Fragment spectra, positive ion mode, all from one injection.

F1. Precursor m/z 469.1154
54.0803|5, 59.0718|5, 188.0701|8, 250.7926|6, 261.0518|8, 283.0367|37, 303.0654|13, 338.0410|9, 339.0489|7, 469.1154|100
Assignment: Ranked ion formulas (unconfirmed): C28H18N2NaO4+, score 0.12. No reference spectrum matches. Retention time: 56 s.

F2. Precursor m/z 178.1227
55.9347|2, 56.9653|7, 58.0656|22 <C3H8N+>, 88.0215|13, 90.9476|8, 91.0543|13 <C7H7+ (loss of C4H9NO)>, 113.9635|4, 119.0492|50 <C8H7O+ (loss of C3H9N)>, 128.9510|3, 129.9531|2, 131.9739|9, 132.9693|8, 136.0758|3 <C8H10NO+ (loss of C3H6)>, 141.9582|3, 146.9607|2, 147.9629|2, 149.9848|3, 150.9799|4, 155.9747|11, 160.0758|4, 172.9530|7, 178.1225|100 <C11H16NO+ (precursor)>
Assignment: Likely formula C11H15NO ([M+H]+, ion C11H16NO+). This scan alone may not settle the call. Retention time: 57 s.

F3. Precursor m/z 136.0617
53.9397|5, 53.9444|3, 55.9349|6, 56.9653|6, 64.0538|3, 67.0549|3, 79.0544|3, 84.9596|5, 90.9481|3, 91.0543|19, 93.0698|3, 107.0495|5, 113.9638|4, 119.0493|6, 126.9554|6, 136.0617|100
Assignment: Best ion formula, uncertain: C5H6N5+. This scan alone may not settle the call. Retention time: 58 s.

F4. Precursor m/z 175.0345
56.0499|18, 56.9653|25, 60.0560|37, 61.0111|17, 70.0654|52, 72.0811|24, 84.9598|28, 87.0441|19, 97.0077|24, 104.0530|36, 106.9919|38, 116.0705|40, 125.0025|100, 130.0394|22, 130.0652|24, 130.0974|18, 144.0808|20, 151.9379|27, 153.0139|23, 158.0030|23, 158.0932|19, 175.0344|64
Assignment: Likely inorganic or metal-containing ion. This scan alone may not settle the call. Retention time: 59 s.

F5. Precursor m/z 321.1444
67.9853|4, 130.0651|21 <C9H8N+>, 132.0806|8 <C9H10N+>, 133.0968|7 <C5H13N2O2+>, 144.0804|7 <C10H10N+>, 156.0802|7 <C11H10N+>, 158.0842|9, 159.0919|100 <C10H11N2+>, 171.0916|24 <C11H11N2+>, 175.0347|6 <C5H7N2O5+>, 184.0761|8 <C12H10NO+>, 225.1014|5 <C14H13N2O+ (loss of C2H8O4)>, 247.0658|6, 285.1232|5 <C16H17N2O3+ (loss of 2 H2O)>, 303.1324|54, 321.1436|18 <C16H21N2O5+ (precursor)>
Assignment: Likely formula C16H20N2O5 ([M+H]+, ion C16H21N2O5+). This scan alone may not settle the call. Retention time: 59 s.

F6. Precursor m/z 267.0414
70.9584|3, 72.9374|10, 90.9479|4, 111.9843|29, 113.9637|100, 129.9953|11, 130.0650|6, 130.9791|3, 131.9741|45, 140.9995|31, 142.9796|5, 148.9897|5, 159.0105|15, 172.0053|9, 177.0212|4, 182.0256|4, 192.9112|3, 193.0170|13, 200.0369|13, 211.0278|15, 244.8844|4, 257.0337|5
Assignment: Reads as iron adduct ion (FeC10H15N2O3+). Retention time: 59 s.

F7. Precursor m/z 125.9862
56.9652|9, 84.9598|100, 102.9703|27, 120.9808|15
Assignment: Reads as calcium adduct ion (CaC3H4NO2+). Retention time: 60 s.

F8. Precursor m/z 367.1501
85.0284|8 <C4H5O2+>, 130.0652|9 <C9H8N+>, 132.0807|19 <C9H10N+>, 144.0808|16 <C10H10N+>, 146.0600|29 <C9H8NO+>, 156.0808|17 <C11H10N+>, 168.0809|6 <C12H10N+>, 170.0600|6 <C11H8NO+>, 183.0916|4, 184.0757|6 <C12H10NO+>, 188.0706|100 <C11H10NO2+>, 189.0739|7, 202.0862|8 <C12H12NO2+>, 205.0973|16 <C11H13N2O2+>, 229.0972|24 <C13H13N2O2+>, 230.0811|17 <C13H12NO3+>, 247.1075|11 <C13H15N2O3+>, 254.0813|3, 258.1122|12 <C15H16NO3+>, 276.1228|6 <C15H18NO4+ (loss of C2H5NO3)>, 332.1123|8 <C17H18NO6+ (loss of H2O + NH3)>, 367.1505|5 <C17H23N2O7+ (precursor)>
Assignment: [M+H]+ of C17H22N2O7; best candidate, uncertain: Tryptophan 2-C-mannoside, NC(Cc1c(C2OC(CO)C(O)C(O)C2O)[nH]c2ccccc12)C(=O)O. Retention time: 62 s.
Possible structures for C17H22N2O7 [M+H]+ (probability): Tryptophan 2-C-mannoside, NC(Cc1c(C2OC(CO)C(O)C(O)C2O)[nH]c2ccccc12)C(=O)O (52%); 1-beta-D-Glucopyranosyl-L-tryptophan, NC(Cc1cn(C2OC(CO)C(O)C(O)C2O)c2ccccc12)C(=O)O (17%); other (31%)

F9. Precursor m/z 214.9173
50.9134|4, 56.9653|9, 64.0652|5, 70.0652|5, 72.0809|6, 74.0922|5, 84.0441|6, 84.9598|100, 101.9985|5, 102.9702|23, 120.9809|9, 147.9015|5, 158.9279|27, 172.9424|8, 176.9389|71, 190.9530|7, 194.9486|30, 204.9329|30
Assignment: Likely inorganic or metal-containing ion. Retention time: 65 s.

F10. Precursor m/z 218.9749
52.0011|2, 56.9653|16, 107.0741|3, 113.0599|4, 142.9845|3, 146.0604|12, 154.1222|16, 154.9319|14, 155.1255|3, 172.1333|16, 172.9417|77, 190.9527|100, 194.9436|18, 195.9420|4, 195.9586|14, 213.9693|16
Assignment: Likely inorganic or metal-containing ion. Retention time: 65 s.

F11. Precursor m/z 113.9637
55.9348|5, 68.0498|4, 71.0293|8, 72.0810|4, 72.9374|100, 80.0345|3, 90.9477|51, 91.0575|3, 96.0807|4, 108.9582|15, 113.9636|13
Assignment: Reads as iron adduct ion (FeC2H4NO+). Retention time: 66 s.

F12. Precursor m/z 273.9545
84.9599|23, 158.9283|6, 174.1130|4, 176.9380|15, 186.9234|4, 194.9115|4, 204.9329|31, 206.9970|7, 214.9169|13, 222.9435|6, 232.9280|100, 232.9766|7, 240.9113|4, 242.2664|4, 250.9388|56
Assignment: Likely inorganic or metal-containing ion. Retention time: 66 s.

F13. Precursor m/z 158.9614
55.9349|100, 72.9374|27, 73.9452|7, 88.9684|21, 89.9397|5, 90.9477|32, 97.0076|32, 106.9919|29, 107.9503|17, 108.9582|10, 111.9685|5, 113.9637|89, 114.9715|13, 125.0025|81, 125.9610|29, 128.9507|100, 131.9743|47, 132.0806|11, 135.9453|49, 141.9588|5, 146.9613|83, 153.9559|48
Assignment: Likely inorganic or metal-containing ion. Retention time: 66 s.

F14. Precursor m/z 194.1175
58.0656|17 <C3H8N+>, 89.0598|4, 107.0493|2, 135.0440|52 <C8H7O2+ (loss of C3H9N)>, 136.0476|2, 170.9732|1, 194.1175|100 <C11H16NO2+ (precursor)>
Assignment: [M]+ of C11H16NO2; best candidate, uncertain: (4-carboxyphenyl)methyl-trimethylazanium, C[N+](C)(C)Cc1ccc(C(=O)O)cc1. Retention time: 67 s.
Possible structures for C11H16NO2 [M]+ (probability): (4-carboxyphenyl)methyl-trimethylazanium, C[N+](C)(C)Cc1ccc(C(=O)O)cc1 (57%); (3-carboxyphenyl)methyl-trimethylazanium, C[N+](C)(C)Cc1cccc(C(=O)O)c1 (6%); other (37%)

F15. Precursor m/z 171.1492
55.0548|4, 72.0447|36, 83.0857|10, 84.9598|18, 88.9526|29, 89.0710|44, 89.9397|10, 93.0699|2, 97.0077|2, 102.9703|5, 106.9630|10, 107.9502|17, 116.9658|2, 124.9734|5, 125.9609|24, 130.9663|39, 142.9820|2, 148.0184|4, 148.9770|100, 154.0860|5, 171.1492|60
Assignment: Best ion formula, uncertain: C9H19N2O+. Much of the strong signal is not assigned to this ion. Retention time: 67 s.
